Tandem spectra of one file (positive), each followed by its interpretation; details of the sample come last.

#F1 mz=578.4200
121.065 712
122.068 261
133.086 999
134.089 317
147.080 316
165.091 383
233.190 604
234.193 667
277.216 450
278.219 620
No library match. No confident formula. Observed at 858 s.

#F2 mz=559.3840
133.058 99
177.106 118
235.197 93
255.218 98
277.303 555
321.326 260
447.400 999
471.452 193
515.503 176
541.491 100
Ion formula C30H55O9+; adduct and structure open. A better scan would help confirm this. Some main peaks are unassigned, so the spectrum may be mixed. Observed at 862 s.

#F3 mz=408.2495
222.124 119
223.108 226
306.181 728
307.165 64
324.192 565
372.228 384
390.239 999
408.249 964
Tentative composition C21H34N3O5+. Observed at 866 s.
Fragment ions: 222.124 = C11H16N3O2+ (C10H18O3 lost); 223.108 = C11H15N2O3+ (C10H19NO2 lost); 306.181 = C16H24N3O3+ (C5H10O2 lost); 307.165 = C16H23N2O4+ (C5H11NO lost); 324.192 = C16H26N3O4+ (C5H8O lost); 372.228 = C21H30N3O3+ (2 H2O lost); 390.239 = C21H32N3O4+ (H2O lost); 408.249 = C21H34N3O5+ precursor

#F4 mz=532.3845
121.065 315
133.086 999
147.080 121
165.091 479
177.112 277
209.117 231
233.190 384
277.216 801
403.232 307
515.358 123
Likely CC(C)(C)CC(C)(C)c1ccc(OCCOCCOCCOCCOCCOCCOCCO)cc1 (C28H50O8, [M+NH4]+). Observed at 871 s.
Fragment ions: 121.065 = C8H9O+; 147.080 = C10H11O+; 165.091 = C10H13O2+; 209.117 = C12H17O3+; 233.190 = C16H25O+; 277.216 = C18H29O2+; 403.232 = C20H35O8+ (C8H19N lost); 515.358 = C28H51O8+ (NH3 lost)
Chance of each structure for C28H50O8 [M+NH4]+: CC(C)(C)CC(C)(C)c1ccc(OCCOCCOCCOCCOCCOCCOCCO)cc1 (74%); not listed (26%)

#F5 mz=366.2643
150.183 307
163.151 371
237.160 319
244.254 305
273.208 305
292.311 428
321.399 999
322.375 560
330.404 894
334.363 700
Tentative composition C21H36NO4+. A better scan would help confirm this. Observed at 877 s.

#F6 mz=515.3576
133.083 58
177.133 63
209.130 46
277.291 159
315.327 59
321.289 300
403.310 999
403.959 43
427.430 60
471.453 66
Ion formula C28H51O8+; adduct and structure open. A better scan would help confirm this. Some main peaks are unassigned, so the spectrum may be mixed. Observed at 878 s.

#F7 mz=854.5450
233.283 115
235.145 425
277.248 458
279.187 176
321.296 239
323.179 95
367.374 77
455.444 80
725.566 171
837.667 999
Ion formula C42H80NO16+; adduct and structure open. A better scan would help confirm this. Some main peaks are unassigned, so the spectrum may be mixed. Observed at 880 s.

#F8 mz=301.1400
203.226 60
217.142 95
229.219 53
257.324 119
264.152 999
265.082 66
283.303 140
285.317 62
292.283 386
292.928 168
Tentative composition C16H22NaO4+. A better scan would help confirm this. Some main peaks are unassigned, so the spectrum may be mixed. Observed at 884 s.

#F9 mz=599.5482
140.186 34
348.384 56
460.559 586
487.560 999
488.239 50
Ion formula C35H67N8+; adduct and structure open. A better scan would help confirm this. Some main peaks are unassigned, so the spectrum may be mixed. Observed at 885 s.

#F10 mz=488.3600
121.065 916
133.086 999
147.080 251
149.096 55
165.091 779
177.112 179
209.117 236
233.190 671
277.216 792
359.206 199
Likely CC(C)(C)CC(C)(C)c1ccc(OCCOCCOCCOCCOCCOCCO)cc1 (C26H46O7, [M+NH4]+). Observed at 886 s.
Fragment ions: 121.065 = C8H9O+; 147.080 = C10H11O+; 149.096 = C10H13O+; 165.091 = C10H13O2+; 209.117 = C12H17O3+; 233.190 = C16H25O+; 359.206 = C18H31O7+ (C8H19N lost)
Chance of each structure for C26H46O7 [M+NH4]+: CC(C)(C)CC(C)(C)c1ccc(OCCOCCOCCOCCOCCOCCO)cc1 (72%); not listed (28%)

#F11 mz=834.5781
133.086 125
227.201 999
[M+NH4]+ of C40H80O16; a weak lead is CCCCCCCCCCCC(=O)OCCOCCOCCOCCOCCOCCOCCOCCOCCOCCOCCOCCOCCOCCO or something close to it. Observed at 887 s.
Fragment ions: 133.086 = C6H13O3+; 227.201 = C14H27O2+
Chance of each structure for C40H80O16 [M+NH4]+: CCCCCCCCCCCC(=O)OCCOCCOCCOCCOCCOCCOCCOCCOCCOCCOCCOCCOCCOCCO (51%); not listed (49%)

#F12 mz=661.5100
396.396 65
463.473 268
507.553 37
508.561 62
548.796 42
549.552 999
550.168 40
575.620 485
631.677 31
Likely inorganic or metal-containing ion. Observed at 891 s.

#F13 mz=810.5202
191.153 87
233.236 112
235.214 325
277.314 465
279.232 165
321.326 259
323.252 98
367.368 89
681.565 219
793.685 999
Ion formula C40H76NO15+; adduct and structure open. A better scan would help confirm this. Some main peaks are unassigned, so the spectrum may be mixed. Observed at 894 s.

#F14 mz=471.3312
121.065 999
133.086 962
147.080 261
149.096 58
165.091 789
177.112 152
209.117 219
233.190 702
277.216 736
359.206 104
Tentatively CC(C)(C)CC(C)(C)c1ccc(OCCOCCOCCOCCOCCOCCO)cc1 (C26H46O7, [M+H]+). Observed at 895 s.
Fragment ions: 121.065 = C8H9O+; 147.080 = C10H11O+; 149.096 = C10H13O+; 165.091 = C10H13O2+; 209.117 = C12H17O3+; 233.190 = C16H25O+; 277.216 = C18H29O2+ (C8H18O5 lost); 359.206 = C18H31O7+ (C8H16 lost)
Chance of each structure for C26H46O7 [M+H]+: CC(C)(C)CC(C)(C)c1ccc(OCCOCCOCCOCCOCCOCCO)cc1 (67%); not listed (33%)

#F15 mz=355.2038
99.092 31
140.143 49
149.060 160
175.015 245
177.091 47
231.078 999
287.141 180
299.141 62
Tentative composition C19H32O4P+. Observed at 903 s.
Fragment ions: 175.015 = C6H8O4P+ (C13H24 lost); 231.078 = C10H16O4P+ (C9H16 lost); 287.141 = C14H24O4P+ (C5H8 lost); 299.141 = C15H24O4P+ (C4H8 lost)

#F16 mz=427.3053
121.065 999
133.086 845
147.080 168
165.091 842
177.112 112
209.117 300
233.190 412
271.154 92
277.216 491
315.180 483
Tentatively CC(C)(C)CC(C)(C)c1ccc(OCCOCCOCCOCCOCCO)cc1 (C24H42O6, [M+H]+). Likely class: Benzene and substituted derivatives. Observed at 906 s.
Fragment ions: 121.065 = C8H9O+; 147.080 = C10H11O+; 165.091 = C10H13O2+; 209.117 = C12H17O3+; 233.190 = C16H25O+ (C8H18O5 lost); 271.154 = C14H23O5+ (C10H20O lost); 277.216 = C18H29O2+ (C6H14O4 lost); 315.180 = C16H27O6+ (C8H16 lost)
Chance of each structure for C24H42O6 [M+H]+: CC(C)(C)CC(C)(C)c1ccc(OCCOCCOCCOCCOCCO)cc1 (69%); CCCCCC(C)(C)c1ccc(OCCOCCOCCOCCOCCO)cc1 (4%); not listed (27%)

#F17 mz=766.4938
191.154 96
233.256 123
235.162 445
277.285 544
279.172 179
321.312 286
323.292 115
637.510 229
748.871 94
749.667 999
Ion formula C38H72NO14+; adduct and structure open. A better scan would help confirm this. Some main peaks are unassigned, so the spectrum may be mixed. Observed at 907 s.

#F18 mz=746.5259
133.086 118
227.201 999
[M+NH4]+ of C36H72O14; a weak lead is CCCCCCCCCCCC(=O)OCCOCCOCCOCCOCCOCCOCCOCCOCCOCCOCCOCCO or something close to it. Observed at 908 s.
Fragment ions: 133.086 = C6H13O3+; 227.201 = C14H27O2+
Chance of each structure for C36H72O14 [M+NH4]+: CCCCCCCCCCCC(=O)OCCOCCOCCOCCOCCOCCOCCOCCOCCOCCOCCOCCO (51%); not listed (49%)

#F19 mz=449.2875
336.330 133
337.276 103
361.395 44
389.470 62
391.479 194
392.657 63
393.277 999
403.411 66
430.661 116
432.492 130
Ion formula C24H42NaO6+; adduct and structure open. Another ion of the same compound would help confirm this. Observed at 912 s.

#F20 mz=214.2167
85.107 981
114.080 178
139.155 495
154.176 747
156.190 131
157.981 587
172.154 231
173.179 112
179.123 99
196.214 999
Tentative composition C13H28NO+. A better scan would help confirm this. Some main peaks are unassigned, so the spectrum may be mixed. Observed at 913 s.

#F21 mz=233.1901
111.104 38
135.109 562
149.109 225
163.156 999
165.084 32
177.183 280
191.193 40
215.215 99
Ion formula C16H25O+; adduct and structure open. A better scan would help confirm this. Some main peaks are unassigned, so the spectrum may be mixed. Observed at 914 s.

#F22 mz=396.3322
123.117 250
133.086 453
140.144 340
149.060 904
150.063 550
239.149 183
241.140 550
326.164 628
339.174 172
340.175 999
Tentative composition C20H46NO6+. A better scan would help confirm this. Observed at 918 s.

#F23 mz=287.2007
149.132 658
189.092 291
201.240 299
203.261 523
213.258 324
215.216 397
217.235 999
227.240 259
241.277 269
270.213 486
Ion formula C19H27O2+; adduct and structure open. A better scan would help confirm this. Some main peaks are unassigned, so the spectrum may be mixed. Observed at 920 s.

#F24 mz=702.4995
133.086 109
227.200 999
Likely CCCCCCCCCCCC(=O)OCCOCCOCCOCCOCCOCCOCCOCCOCCOCCOCCO or a close isomer (C34H68O13, [M+NH4]+). Observed at 921 s.
Fragment ions: 133.086 = C6H13O3+; 227.200 = C14H27O2+
Chance of each structure for C34H68O13 [M+NH4]+: CCCCCCCCCCCC(=O)OCCOCCOCCOCCOCCOCCOCCOCCOCCOCCOCCO (75%); not listed (25%)

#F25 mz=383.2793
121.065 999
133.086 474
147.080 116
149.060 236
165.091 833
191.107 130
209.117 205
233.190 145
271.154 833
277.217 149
Likely Triton X-45(n=4), CC(C)(C)CC(C)(C)c1ccc(OCCOCCOCCOCCO)cc1 (C22H38O5, [M+H]+). Likely class: Benzene and substituted derivatives. Observed at 922 s.
Fragment ions: 121.065 = C8H9O+; 147.080 = C10H11O+; 149.060 = C9H9O2+; 165.091 = C10H13O2+; 191.107 = C12H15O2+ (C10H24O3 lost); 209.117 = C12H17O3+ (C10H22O2 lost); 233.190 = C16H25O+ (C6H14O4 lost); 271.154 = C14H23O5+ (C8H16 lost); 277.217 = C18H29O2+ (C4H10O3 lost)
Chance of each structure for C22H38O5 [M+H]+: Triton X-45(n=4), CC(C)(C)CC(C)(C)c1ccc(OCCOCCOCCOCCO)cc1 (75%); not listed (25%)

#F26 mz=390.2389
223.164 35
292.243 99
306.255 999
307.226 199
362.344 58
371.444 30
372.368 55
Likely formula C21H31N3O4 ([M+H]+, ion C21H32N3O4+). A better scan would help confirm this. Observed at 922 s.
Fragment ions: 306.255 = C18H32N3O+ (C3O3 lost)

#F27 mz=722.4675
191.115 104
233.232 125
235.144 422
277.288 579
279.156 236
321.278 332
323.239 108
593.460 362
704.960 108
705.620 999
Ion formula C36H68NO13+; adduct and structure open. A better scan would help confirm this. Some main peaks are unassigned, so the spectrum may be mixed. Observed at 924 s.

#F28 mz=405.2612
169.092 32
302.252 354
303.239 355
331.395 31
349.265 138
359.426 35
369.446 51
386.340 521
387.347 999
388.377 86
Ion formula C22H38NaO5+; adduct and structure open. Another ion of the same compound would help confirm this. Observed at 926 s.

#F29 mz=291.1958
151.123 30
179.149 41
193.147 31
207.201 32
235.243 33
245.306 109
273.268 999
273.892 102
Ion formula C18H27O3+; adduct and structure open. A better scan would help confirm this. Some main peaks are unassigned, so the spectrum may be mixed. Observed at 927 s.

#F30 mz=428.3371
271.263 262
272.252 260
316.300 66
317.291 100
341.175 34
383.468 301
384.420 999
Ion formula C24H46NO5+; adduct and structure open. A better scan would help confirm this. Some main peaks are unassigned, so the spectrum may be mixed. Observed at 930 s.

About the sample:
Organism: Homo sapiens
Instrument: LTQ Orbitrap Velos
Study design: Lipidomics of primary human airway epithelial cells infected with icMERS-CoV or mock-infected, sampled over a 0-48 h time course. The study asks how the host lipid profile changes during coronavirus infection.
Run details: method: lipidomics LC-MS/MS positive mode, HSS T3 column, LTQ Orbitrap Velos; time: 12 h; material: primary human airway epithelial cells; treatment: icMERS-CoV infection
Dataset: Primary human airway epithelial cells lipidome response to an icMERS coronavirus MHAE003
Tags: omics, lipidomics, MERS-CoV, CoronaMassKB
